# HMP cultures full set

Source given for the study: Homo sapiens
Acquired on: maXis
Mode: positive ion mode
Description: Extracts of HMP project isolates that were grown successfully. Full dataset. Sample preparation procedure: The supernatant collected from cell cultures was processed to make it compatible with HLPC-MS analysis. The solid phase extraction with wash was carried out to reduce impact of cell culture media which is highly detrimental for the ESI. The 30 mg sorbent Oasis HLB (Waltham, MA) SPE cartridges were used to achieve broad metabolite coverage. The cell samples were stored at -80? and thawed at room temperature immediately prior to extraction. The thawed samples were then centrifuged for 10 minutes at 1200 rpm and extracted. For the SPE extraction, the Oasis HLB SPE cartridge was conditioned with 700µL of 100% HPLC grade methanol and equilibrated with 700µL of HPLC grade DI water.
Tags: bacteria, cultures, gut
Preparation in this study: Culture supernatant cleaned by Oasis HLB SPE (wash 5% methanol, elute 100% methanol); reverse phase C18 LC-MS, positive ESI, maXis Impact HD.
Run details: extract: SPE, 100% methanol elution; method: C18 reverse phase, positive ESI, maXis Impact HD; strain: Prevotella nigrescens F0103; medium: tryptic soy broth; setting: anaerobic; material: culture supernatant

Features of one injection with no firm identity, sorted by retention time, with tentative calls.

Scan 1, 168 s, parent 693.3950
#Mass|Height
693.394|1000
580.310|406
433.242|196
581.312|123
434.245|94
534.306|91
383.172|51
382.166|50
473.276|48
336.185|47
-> Ion C35H54N6NaO7+, likely [M+Na]+ of C35H54N6O7; structure open. This ion alone may not settle the call.

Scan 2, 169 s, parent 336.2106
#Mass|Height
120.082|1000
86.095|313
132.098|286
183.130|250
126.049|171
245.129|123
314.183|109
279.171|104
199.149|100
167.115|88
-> Small ions: 120.082 C8H10N+, 86.095 C5H12N+. Possible markers: 120.082 (phenylalanine immonium), 86.095 (leucine or isoleucine immonium). Tentative formulas, best first: C19H31NO2P+ 0.08.

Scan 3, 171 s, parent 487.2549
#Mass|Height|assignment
229.154|1000|C11H21N2O3+
116.069|843|
86.095|839|
372.189|242|C20H26N3O4+
423.161|177|
230.162|169|
144.086|161|
357.676|161|
87.101|157|
266.163|153|C17H20N3+
-> Ion C25H35N4O6+, likely [M+H]+ of C25H34N4O6; structure open. A better scan would help confirm this.
Possible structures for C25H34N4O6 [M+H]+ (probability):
  CC(C)CC(NC(=O)C(Cc1ccccc1)NC(=O)C1CCC(=O)N1)C(=O)N1CCCC1C(=O)O (in silico) 0.08
  CCC(C)C(NC(=O)C(Cc1ccccc1)NC(=O)C1CCC(=O)N1)C(=O)N1CCCC1C(=O)O (in silico) 0.05
  none of these 0.87

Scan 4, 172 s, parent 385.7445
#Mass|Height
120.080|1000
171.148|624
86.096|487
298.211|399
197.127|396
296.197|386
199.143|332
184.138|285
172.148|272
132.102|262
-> Small ions: 132.102 C6H14NO2+, 120.080 C8H10N+, 86.096 C5H12N+. Possible markers: 120.080 (phenylalanine immonium), 86.096 (leucine or isoleucine immonium).

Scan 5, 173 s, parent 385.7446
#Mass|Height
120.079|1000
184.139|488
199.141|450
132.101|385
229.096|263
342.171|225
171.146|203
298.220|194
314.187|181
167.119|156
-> No annotation.

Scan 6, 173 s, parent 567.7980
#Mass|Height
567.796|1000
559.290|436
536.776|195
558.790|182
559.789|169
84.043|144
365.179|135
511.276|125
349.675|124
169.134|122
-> Small ions: 169.134 C9H17N2O+.

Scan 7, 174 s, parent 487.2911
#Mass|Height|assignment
215.138|1000|C10H19N2O3+
487.290|676|precursor
188.142|511|C13H18N+
132.080|460|C9H10N+
273.160|435|C16H21N2O2+
374.206|429|C20H28N3O4+
130.065|203|C9H8N+
245.163|203|C15H21N2O+
105.068|172|
229.133|155|C14H17N2O+
-> Ion C26H39N4O5+, likely [M+H]+ of C26H38N4O5; structure open.

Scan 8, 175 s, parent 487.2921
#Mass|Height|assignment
215.140|1000|C13H17N3+•
273.159|415|C16H21N2O2+
487.292|301|precursor
374.208|299|
132.080|277|C9H10N+
188.142|215|C13H18N+
245.165|117|C15H21N2O+
105.068|83|
375.212|83|
274.157|74|
-> Ion C26H39N4O5+, likely [M+H]+ of C26H38N4O5; structure open.

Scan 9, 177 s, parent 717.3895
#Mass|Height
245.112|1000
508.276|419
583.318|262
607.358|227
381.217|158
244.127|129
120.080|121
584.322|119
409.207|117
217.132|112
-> Small ions: 120.080 C8H10N+.

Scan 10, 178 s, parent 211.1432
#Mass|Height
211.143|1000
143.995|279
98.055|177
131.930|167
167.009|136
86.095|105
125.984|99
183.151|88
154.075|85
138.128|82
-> Best ion formula, uncertain: C11H19N2O2+.

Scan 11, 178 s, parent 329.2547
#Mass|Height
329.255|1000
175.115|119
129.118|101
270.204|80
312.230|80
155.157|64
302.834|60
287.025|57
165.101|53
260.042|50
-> Best ion formula, uncertain: C16H33N4O3+. A better scan would help confirm this.

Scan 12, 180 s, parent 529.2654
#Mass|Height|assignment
255.114|1000|C15H15N2O2+
227.117|857|C14H15N2O+
283.107|619|C16H15N2O3+
130.064|470|C9H8N+
256.113|251|
228.121|219|
229.156|213|
380.161|152|
284.108|134|
182.097|115|
-> Best ion formula, uncertain: C27H37N4O7+. This ion alone may not settle the call.

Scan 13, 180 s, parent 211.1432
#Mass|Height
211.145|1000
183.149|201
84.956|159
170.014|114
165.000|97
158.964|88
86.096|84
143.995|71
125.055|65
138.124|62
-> Ion formula C11H19N2O2+; adduct and structure open. A better scan would help confirm this.

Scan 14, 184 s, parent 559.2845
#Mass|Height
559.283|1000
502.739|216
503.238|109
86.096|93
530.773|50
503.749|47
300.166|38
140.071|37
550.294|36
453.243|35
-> Small ions: 140.071 C7H10NO2+, 86.096 C5H12N+. Possible markers: 86.096 (leucine or isoleucine immonium).

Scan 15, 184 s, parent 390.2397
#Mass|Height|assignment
188.144|1000|C13H18N+
390.238|770|precursor
277.153|762|C15H21N2O3+
278.158|613|
273.160|498|C16H21N2O2+
246.165|338|
217.170|223|C14H21N2+
189.157|216|
132.077|175|
245.164|167|C15H21N2O+
-> Best ion formula, uncertain: C21H32N3O4+. A better scan would help confirm this.

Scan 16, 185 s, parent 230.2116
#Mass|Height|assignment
230.212|1000|precursor
200.200|296|C12H26NO+ loss of CH2O
212.199|192|C13H26NO+ loss of H2O
213.199|81|
83.086|54|C6H11+
184.207|39|
200.160|30|
95.084|30|
170.190|28|C11H24N+ loss of C2H4O2
181.095|28|
-> Ion C13H28NO2+, likely [M+H]+ of C13H27NO2; structure open. A better scan would help confirm this.

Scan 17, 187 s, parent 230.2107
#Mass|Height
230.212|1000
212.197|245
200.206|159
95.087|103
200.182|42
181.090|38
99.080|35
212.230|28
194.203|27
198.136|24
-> Best ion formula, uncertain: C13H28NO2+.

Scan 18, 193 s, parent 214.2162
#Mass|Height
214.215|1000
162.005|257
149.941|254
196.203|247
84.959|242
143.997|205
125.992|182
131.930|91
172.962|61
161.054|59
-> Ion formula C13H28NO+; adduct and structure open. A better scan would help confirm this.

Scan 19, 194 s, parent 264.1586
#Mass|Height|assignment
166.086|1000|C9H12NO2+ loss of C6H10O
120.079|727|
167.093|177|C9H13NO2+•
90.978|146|
99.079|138|
208.035|108|
219.054|108|
218.958|96|
240.060|96|
121.090|88|
-> Ion C15H22NO3+, likely [M+H]+ of C15H21NO3; structure open. Class: Carboxylic acids and derivatives. A better scan would help confirm this.
Possible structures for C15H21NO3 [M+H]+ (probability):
  Phe-C6:0, CCCCCC(=O)NC(Cc1ccccc1)C(=O)O 0.19
  2-(4-methylpentanoylamino)-3-phenylpropanoic acid, CC(C)CCC(=O)NC(Cc1ccccc1)C(=O)O 0.12
  none of these 0.69

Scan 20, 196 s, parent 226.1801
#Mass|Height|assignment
208.170|1000|C13H22NO+ loss of H2O
226.178|231|precursor
90.974|225|
110.059|173|C6H8NO+
209.170|173|
184.970|171|
178.996|136|
196.033|98|
120.092|90|
140.998|84|
-> Best ion formula, uncertain: C13H24NO2+.

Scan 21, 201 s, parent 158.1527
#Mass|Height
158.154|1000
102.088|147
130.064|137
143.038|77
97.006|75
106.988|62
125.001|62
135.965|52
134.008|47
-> Best ion formula, uncertain: C9H20NO+. A better scan would help confirm this.

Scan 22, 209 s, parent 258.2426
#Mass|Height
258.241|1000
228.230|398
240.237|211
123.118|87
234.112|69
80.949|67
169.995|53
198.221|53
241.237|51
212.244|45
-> Ion C15H32NO2+, likely [M+H]+ of C15H31NO2; structure open.

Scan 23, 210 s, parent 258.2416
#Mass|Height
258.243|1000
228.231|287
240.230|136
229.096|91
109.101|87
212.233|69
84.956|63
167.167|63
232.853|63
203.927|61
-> Ion C15H32NO2+, likely [M+H]+ of C15H31NO2; structure open.

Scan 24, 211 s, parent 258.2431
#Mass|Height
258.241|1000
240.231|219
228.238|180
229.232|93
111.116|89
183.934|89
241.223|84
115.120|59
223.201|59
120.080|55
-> Best ion formula, uncertain: C15H32NO2+.

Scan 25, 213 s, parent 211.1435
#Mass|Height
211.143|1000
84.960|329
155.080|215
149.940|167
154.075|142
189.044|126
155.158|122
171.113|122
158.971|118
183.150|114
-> Ion C11H19N2O2+, likely [M+H]+ of C11H18N2O2; structure open.

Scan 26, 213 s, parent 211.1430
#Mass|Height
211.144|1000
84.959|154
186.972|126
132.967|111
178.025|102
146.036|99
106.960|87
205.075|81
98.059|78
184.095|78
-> Ion formula C11H19N2O2+; adduct and structure open. A better scan would help confirm this.

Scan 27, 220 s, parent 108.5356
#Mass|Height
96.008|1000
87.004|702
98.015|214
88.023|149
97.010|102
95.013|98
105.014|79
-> No annotation.

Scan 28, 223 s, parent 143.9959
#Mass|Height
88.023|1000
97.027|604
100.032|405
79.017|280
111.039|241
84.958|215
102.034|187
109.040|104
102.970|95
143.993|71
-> Unassigned.

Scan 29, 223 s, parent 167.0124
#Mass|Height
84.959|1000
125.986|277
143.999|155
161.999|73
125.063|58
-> Probably not a sample metabolite as such: calcium adduct ion, CaC5H7N2O2+. A better scan would help confirm this.

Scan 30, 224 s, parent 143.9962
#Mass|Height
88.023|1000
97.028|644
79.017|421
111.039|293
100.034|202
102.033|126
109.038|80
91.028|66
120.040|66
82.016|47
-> Small ions: 79.017 C5H3O+.

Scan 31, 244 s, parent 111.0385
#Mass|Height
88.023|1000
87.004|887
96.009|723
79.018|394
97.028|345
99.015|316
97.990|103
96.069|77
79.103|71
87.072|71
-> No annotation.

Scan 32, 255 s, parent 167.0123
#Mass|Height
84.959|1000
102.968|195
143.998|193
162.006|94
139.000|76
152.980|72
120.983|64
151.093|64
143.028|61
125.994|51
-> Likely inorganic or metal-containing ion.

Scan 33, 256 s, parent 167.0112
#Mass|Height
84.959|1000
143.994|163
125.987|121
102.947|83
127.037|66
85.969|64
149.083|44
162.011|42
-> Likely inorganic or metal-containing ion.

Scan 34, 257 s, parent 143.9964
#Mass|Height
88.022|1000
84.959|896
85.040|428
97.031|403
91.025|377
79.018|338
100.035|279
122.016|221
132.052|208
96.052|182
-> Small ions: 79.018 C5H3O+.
